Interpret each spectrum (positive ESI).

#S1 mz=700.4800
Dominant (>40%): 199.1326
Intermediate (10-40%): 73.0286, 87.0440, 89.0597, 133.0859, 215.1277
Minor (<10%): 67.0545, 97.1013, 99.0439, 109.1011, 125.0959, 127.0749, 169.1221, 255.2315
Likely formula C34H66O13 ([M+NH4]+, ion C34H70NO13+). Observed at 7.6 min.
Fragment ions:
- 255.2315 = C16H31O2+
- 215.1277 = C11H19O4+
- 199.1326 = C11H19O3+
- 169.1221 = C10H17O2+
- 127.0749 = C7H11O2+
- 125.0959 = C8H13O+
- 109.1011 = C8H13+
- 99.0439 = C5H7O2+
- 97.1013 = C7H13+
- 89.0597 = C4H9O2+
- 87.0440 = C4H7O2+
- 73.0286 = C3H5O2+
- 67.0545 = C5H7+

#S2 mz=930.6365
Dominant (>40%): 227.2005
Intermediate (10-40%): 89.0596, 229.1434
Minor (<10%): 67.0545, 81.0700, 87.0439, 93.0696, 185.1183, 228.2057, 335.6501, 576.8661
Ion formula probably C46H92NO17+. Observed at 7.6 min.
Fragment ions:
- 229.1434 = C12H21O4+
- 227.2005 = C14H27O2+
- 93.0696 = C7H9+
- 89.0596 = C4H9O2+
- 87.0439 = C4H7O2+
- 81.0700 = C6H9+
- 67.0545 = C5H7+
Candidates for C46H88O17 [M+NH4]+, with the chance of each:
- 0.21 CCCCCCCCCCCC(=O)OCCOCCOCCOCCOCCOCCOCCOCCOCCOCCOCCOCCOC(=O)CCCCCCCCC(=O)O (in silico)
- 0.79 not listed

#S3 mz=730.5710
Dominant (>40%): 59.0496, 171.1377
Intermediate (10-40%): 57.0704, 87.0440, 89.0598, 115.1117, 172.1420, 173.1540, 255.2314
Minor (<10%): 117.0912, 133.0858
Likely formula C37H76O12 ([M+NH4]+, ion C37H80NO12+). Likely class: Organooxygen compounds. Observed at 7.6 min.
Fragment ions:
- 255.2314 = C16H31O2+
- 173.1540 = C10H21O2+
- 171.1377 = C10H19O2+
- 117.0912 = C6H13O2+
- 115.1117 = C7H15O+
- 89.0598 = C4H9O2+
- 87.0440 = C4H7O2+
- 59.0496 = C3H7O+
- 57.0704 = C4H9+
Candidates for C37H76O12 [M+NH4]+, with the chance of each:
- 0.19 CCCCOCC(C)OCC(C)OCC(C)OCC(C)OCC(C)OCC(C)OCC(C)OCC(C)OCC(C)OCC(C)OCC(C)O
- 0.11 CCCCOC(C)COC(C)COC(C)COC(C)COC(C)COC(C)COC(C)COC(C)COC(C)COC(C)COC(C)CO
- 0.70 not listed

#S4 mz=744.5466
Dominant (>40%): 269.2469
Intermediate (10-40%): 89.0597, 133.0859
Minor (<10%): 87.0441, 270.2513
Likely formula C37H74O13 ([M+NH4]+, ion C37H78NO13+). Observed at 7.7 min.
Fragment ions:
- 269.2469 = C17H33O2+
- 89.0597 = C4H9O2+
- 87.0441 = C4H7O2+
Candidates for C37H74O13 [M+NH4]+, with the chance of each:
- 0.19 CCCCCCCCCCCCCCC(=O)OCCOCCOCCOCCOCCOCCOCCOCCOCCOCCOCCO (in silico)
- 0.81 not listed

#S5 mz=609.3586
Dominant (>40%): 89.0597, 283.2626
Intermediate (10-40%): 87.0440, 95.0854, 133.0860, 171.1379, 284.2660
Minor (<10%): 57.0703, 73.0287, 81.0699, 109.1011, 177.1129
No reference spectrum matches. Formula: undetermined. Low-mass fragments fit 171.1379 C10H19O2+, 109.1011 C8H13+, 95.0854 C7H11+, 89.0597 C4H9O2+, 87.0440 C4H7O2+, 81.0699 C6H9+, 73.0287 C3H5O2+. Observed at 7.8 min.

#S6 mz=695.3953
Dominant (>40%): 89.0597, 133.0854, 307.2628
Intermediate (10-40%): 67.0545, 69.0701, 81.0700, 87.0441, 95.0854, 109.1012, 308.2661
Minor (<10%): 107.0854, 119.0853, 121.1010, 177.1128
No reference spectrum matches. Ranked ion formulas (unconfirmed): C32H59N2O14+ 0.20. Low-mass fragments fit 121.1010 C9H13+, 119.0853 C9H11+, 109.1012 C8H13+, 107.0854 C8H11+, 95.0854 C7H11+, 89.0597 C4H9O2+, 87.0441 C4H7O2+, 81.0700 C6H9+, 69.0701 C5H9+, 67.0545 C5H7+. Observed at 7.8 min.

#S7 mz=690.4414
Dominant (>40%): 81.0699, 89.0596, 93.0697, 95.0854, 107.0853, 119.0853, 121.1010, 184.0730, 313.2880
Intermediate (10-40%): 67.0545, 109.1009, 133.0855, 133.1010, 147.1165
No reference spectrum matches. Formula: undetermined. Low-mass fragments fit 147.1165 C11H15+, 121.1010 C9H13+, 119.0853 C9H11+, 109.1009 C8H13+, 107.0853 C8H11+, 95.0854 C7H11+, 93.0697 C7H9+, 89.0596 C4H9O2+, 81.0699 C6H9+, 67.0545 C5H7+. Observed at 7.9 min.

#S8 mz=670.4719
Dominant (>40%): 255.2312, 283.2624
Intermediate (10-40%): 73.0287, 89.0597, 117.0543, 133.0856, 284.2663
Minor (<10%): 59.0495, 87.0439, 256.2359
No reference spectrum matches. Ranked ion formulas (unconfirmed): C33H68NO12+ 0.41. Low-mass fragments fit 117.0543 C5H9O3+, 89.0597 C4H9O2+, 87.0439 C4H7O2+, 73.0287 C3H5O2+. Observed at 7.9 min.

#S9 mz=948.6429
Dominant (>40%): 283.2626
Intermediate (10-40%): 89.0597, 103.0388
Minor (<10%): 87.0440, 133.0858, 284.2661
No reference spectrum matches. Formula: undetermined. Low-mass fragments fit 103.0388 C4H7O3+, 89.0597 C4H9O2+, 87.0440 C4H7O2+. Observed at 8.0 min.

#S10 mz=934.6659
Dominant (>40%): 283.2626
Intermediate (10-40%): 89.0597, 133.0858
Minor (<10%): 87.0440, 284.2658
Likely CCCCCCCCCCCCCCCC(=O)OCCOCCOCCOCCOCCOCCOCCOCCOCCOCCOCCOCCOCCOCCOCCO or a close isomer (C46H92O17, [M+NH4]+). Observed at 8.0 min.
Fragment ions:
- 283.2626 = C18H35O2+
- 89.0597 = C4H9O2+
- 87.0440 = C4H7O2+
Candidates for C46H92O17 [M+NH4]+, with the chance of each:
- 0.71 CCCCCCCCCCCCCCCC(=O)OCCOCCOCCOCCOCCOCCOCCOCCOCCOCCOCCOCCOCCOCCOCCO
- 0.29 not listed

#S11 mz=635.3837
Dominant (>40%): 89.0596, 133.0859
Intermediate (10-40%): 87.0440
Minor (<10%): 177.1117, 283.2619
Likely HO-PEG14-OH, OCCOCCOCCOCCOCCOCCOCCOCCOCCOCCOCCOCCOCCOCCO or a close isomer (C28H58O15, [M+H]+). Observed at 8.0 min.
Fragment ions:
- 283.2619 = C18H35O2+
- 177.1117 = C8H17O4+
- 89.0596 = C4H9O2+
- 87.0440 = C4H7O2+
Candidates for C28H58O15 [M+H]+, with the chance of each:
- 0.41 HO-PEG14-OH, OCCOCCOCCOCCOCCOCCOCCOCCOCCOCCOCCOCCOCCOCCO
- 0.59 not listed

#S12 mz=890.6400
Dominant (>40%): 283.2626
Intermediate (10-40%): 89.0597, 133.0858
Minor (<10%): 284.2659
Likely CCCCCCCCCCCCCCCC(=O)OCCOCCOCCOCCOCCOCCOCCOCCOCCOCCOCCOCCOCCOCCO or a close isomer (C44H88O16, [M+NH4]+). Observed at 8.0 min.
Fragment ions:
- 283.2626 = C18H35O2+
- 89.0597 = C4H9O2+
Candidates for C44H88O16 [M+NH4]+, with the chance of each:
- 0.73 CCCCCCCCCCCCCCCC(=O)OCCOCCOCCOCCOCCOCCOCCOCCOCCOCCOCCOCCOCCOCCO
- 0.27 not listed

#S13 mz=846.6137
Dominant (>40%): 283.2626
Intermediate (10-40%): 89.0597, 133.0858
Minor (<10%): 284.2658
Likely CCCCCCCCCCCCCCCC(=O)OCCOCCOCCOCCOCCOCCOCCOCCOCCOCCOCCOCCOCCO or a close isomer (C42H84O15, [M+NH4]+). Observed at 8.0 min.
Fragment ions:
- 283.2626 = C18H35O2+
- 89.0597 = C4H9O2+
Candidates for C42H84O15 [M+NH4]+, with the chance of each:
- 0.74 CCCCCCCCCCCCCCCC(=O)OCCOCCOCCOCCOCCOCCOCCOCCOCCOCCOCCOCCOCCO
- 0.26 not listed

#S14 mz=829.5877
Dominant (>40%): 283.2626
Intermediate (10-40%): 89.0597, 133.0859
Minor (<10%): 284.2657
Tentatively CCCCCCCCCCCCCCCC(=O)OCCOCCOCCOCCOCCOCCOCCOCCOCCOCCOCCOCCOCCO or a related isomer (C42H84O15, [M+H]+). Observed at 8.0 min.
Fragment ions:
- 283.2626 = C18H35O2+
- 89.0597 = C4H9O2+
Candidates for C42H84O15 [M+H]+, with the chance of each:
- 0.66 CCCCCCCCCCCCCCCC(=O)OCCOCCOCCOCCOCCOCCOCCOCCOCCOCCOCCOCCOCCO
- 0.34 not listed

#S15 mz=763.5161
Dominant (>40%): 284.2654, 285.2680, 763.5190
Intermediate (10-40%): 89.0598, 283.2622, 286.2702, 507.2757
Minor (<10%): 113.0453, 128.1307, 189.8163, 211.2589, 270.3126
Ion formula probably C38H76NaO13+. Another ion of the same compound would help confirm this. Observed at 8.1 min.

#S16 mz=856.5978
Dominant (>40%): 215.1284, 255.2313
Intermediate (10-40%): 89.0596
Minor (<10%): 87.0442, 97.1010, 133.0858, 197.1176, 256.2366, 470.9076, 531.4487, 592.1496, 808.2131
Likely formula C43H82O15 ([M+NH4]+, ion C43H86NO15+). Observed at 8.1 min.
Fragment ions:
- 255.2313 = C16H31O2+
- 215.1284 = C11H19O4+
- 197.1176 = C11H17O3+
- 97.1010 = C7H13+
- 89.0596 = C4H9O2+
- 87.0442 = C4H7O2+
Candidates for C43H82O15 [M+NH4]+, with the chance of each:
- 0.13 CCCCCCCCCCCCCC(=O)OCCOCCOCCOCCOCCOCCOCCOCCOCCOCCOC(=O)CCCCCCCC(=O)O (in silico)
- 0.87 not listed

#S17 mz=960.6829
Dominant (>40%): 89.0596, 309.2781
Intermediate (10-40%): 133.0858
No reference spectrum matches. Formula: undetermined. Low-mass fragments fit 89.0596 C4H9O2+. Observed at 8.1 min.

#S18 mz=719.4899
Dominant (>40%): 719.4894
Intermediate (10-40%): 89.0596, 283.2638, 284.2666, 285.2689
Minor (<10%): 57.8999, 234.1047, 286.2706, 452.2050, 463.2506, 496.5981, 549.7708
Ion formula probably C36H72NaO12+. Observed at 8.1 min.

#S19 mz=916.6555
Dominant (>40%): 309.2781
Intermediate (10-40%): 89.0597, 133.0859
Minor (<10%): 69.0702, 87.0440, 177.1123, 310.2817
Likely CCCCCCCCC=CCCCCCCCC(=O)OCCOCCOCCOCCOCCOCCOCCOCCOCCOCCOCCOCCOCCOCCO or a close isomer (C46H90O16, [M+NH4]+). Observed at 8.1 min.
Fragment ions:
- 309.2781 = C20H37O2+
- 177.1123 = C8H17O4+
- 89.0597 = C4H9O2+
- 87.0440 = C4H7O2+
- 69.0702 = C5H9+
Candidates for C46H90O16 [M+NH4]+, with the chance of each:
- 0.74 CCCCCCCCC=CCCCCCCCC(=O)OCCOCCOCCOCCOCCOCCOCCOCCOCCOCCOCCOCCOCCOCCO
- 0.26 not listed

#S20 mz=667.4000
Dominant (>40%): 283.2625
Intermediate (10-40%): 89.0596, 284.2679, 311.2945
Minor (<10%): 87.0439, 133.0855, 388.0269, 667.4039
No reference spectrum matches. Formula: undetermined. Low-mass fragments fit 89.0596 C4H9O2+, 87.0439 C4H7O2+. Observed at 8.1 min.

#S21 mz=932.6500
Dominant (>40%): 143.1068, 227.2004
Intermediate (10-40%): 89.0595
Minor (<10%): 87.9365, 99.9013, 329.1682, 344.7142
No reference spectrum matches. Formula: undetermined. Low-mass fragments fit 143.1068 C8H15O2+, 89.0595 C4H9O2+. Observed at 8.1 min.

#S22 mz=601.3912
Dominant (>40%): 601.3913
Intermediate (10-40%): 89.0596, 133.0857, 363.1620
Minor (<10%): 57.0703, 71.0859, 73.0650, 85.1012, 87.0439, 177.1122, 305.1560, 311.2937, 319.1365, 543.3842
Likely CCCCCCCCCCCCCCCC(=O)OCCOCCOCCOCCOCCOCCOCC(=O)O or a close isomer (C30H58O10, [M+Na]+). Observed at 8.1 min.
Fragment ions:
- 601.3913 = C30H58NaO10+ precursor
- 543.3842 = C28H56NaO8+ (loss of C2H2O2)
- 363.1620 = C14H28NaO9+
- 319.1365 = C12H24NaO8+
- 311.2937 = C20H39O2+
- 305.1560 = C12H26NaO7+
- 177.1122 = C8H17O4+
- 89.0596 = C4H9O2+
- 87.0439 = C4H7O2+
- 85.1012 = C6H13+
- 73.0650 = C4H9O+
- 71.0859 = C5H11+
- 57.0703 = C4H9+
Candidates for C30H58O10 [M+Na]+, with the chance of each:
- 0.71 CCCCCCCCCCCCCCCC(=O)OCCOCCOCCOCCOCCOCCOCC(=O)O
- 0.29 not listed

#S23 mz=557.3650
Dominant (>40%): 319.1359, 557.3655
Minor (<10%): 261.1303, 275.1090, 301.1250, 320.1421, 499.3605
Likely CCCCCCCCCCCCCCCC(=O)OCCOCCOCCOCCOCCOCC(=O)O or a close isomer (C28H54O9, [M+Na]+). Observed at 8.1 min.
Fragment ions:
- 557.3655 = C28H54NaO9+ precursor
- 499.3605 = C26H52NaO7+ (loss of C2H2O2)
- 319.1359 = C12H24NaO8+
- 301.1250 = C12H22NaO7+
- 275.1090 = C10H20NaO7+
- 261.1303 = C10H22NaO6+
Candidates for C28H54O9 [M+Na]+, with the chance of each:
- 0.73 CCCCCCCCCCCCCCCC(=O)OCCOCCOCCOCCOCCOCC(=O)O
- 0.27 not listed

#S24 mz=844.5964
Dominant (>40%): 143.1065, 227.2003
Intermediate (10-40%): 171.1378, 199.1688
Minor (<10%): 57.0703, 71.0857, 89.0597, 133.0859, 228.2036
Tentatively CCCCCCCCCCCC(=O)OCCOCCOCCOCCOCCOCCOCCOCCOCCOCCOCCOCCOC(=O)CCCCC or a related isomer (C42H82O15, [M+NH4]+). Observed at 8.2 min.
Fragment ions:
- 227.2003 = C14H27O2+
- 199.1688 = C12H23O2+
- 171.1378 = C10H19O2+
- 143.1065 = C8H15O2+
- 89.0597 = C4H9O2+
- 71.0857 = C5H11+
- 57.0703 = C4H9+
Candidates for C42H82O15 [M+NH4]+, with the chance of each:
- 0.60 CCCCCCCCCCCC(=O)OCCOCCOCCOCCOCCOCCOCCOCCOCCOCCOCCOCCOC(=O)CCCCC
- 0.40 not listed

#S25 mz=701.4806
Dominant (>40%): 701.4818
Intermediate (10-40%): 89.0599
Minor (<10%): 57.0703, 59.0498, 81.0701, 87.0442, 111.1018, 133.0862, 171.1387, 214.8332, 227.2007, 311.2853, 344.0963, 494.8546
Tentatively CCCCCCCCC=CCCCCCCCC(=O)OCCOCCOCCOCCOCCOCCOCCOCCOCCO or a related isomer (C36H70O11, [M+Na]+). Another ion of the same compound would help confirm this. Observed at 8.3 min.
Fragment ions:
- 701.4818 = C36H70NaO11+ precursor
- 227.2007 = C14H27O2+
- 171.1387 = C10H19O2+
- 89.0599 = C4H9O2+
- 87.0442 = C4H7O2+
- 81.0701 = C6H9+
- 59.0498 = C3H7O+
- 57.0703 = C4H9+

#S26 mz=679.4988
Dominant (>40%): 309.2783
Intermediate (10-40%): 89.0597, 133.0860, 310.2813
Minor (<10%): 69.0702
Tentatively CCCCCCCCC=CCCCCCCCC(=O)OCCOCCOCCOCCOCCOCCOCCOCCOCCO or a related isomer (C36H70O11, [M+H]+). Observed at 8.3 min.
Fragment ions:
- 309.2783 = C20H37O2+
- 89.0597 = C4H9O2+
- 69.0702 = C5H9+
Candidates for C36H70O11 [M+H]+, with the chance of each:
- 0.64 CCCCCCCCC=CCCCCCCCC(=O)OCCOCCOCCOCCOCCOCCOCCOCCOCCO
- 0.36 not listed

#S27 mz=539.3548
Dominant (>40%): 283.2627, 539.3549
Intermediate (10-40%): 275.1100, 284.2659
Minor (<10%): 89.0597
Likely formula C28H52O8 ([M+Na]+, ion C28H52NaO8+). Observed at 8.3 min.
Fragment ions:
- 539.3549 = C28H52NaO8+ precursor
- 283.2627 = C18H35O2+
- 275.1100 = C10H20NaO7+
Candidates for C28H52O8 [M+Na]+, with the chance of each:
- 0.19 CCCCCCCCC=CCCCCCCCC(=O)OCCOCCOCCOCCOCC(=O)O (in silico)
- 0.81 not listed

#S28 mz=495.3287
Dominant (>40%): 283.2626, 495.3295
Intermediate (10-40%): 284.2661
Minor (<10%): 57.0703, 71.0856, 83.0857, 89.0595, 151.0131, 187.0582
Likely formula C26H48O7 ([M+Na]+, ion C26H48NaO7+). Observed at 8.3 min.
Fragment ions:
- 495.3295 = C26H48NaO7+ precursor
- 283.2626 = C18H35O2+
- 187.0582 = C6H12NaO5+
- 83.0857 = C6H11+
- 71.0856 = C5H11+
- 57.0703 = C4H9+

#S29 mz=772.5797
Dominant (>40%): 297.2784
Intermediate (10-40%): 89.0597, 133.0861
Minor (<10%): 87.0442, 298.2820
Likely formula C39H78O13 ([M+NH4]+, ion C39H82NO13+). Observed at 8.3 min.
Fragment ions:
- 297.2784 = C19H37O2+
- 89.0597 = C4H9O2+
- 87.0442 = C4H7O2+
Candidates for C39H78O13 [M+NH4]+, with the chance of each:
- 0.19 CCCCCCCCCCCCCCCCC(=O)OCCOCCOCCOCCOCCOCCOCCOCCOCCOCCOCCO (in silico)
- 0.81 not listed

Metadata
Organism: Homo sapiens
Mass spectrometer: Q Exactive
Sample: extract: ethanol-water (9:1); method: C18 reverse phase, positive mode, Q Exactive; treatment: baseline (normal sleep); material: stool; time: visit 2
Project: ONR Primary - Stool
Keywords: metabolomics, GNPS, Humans, Sleep
Repository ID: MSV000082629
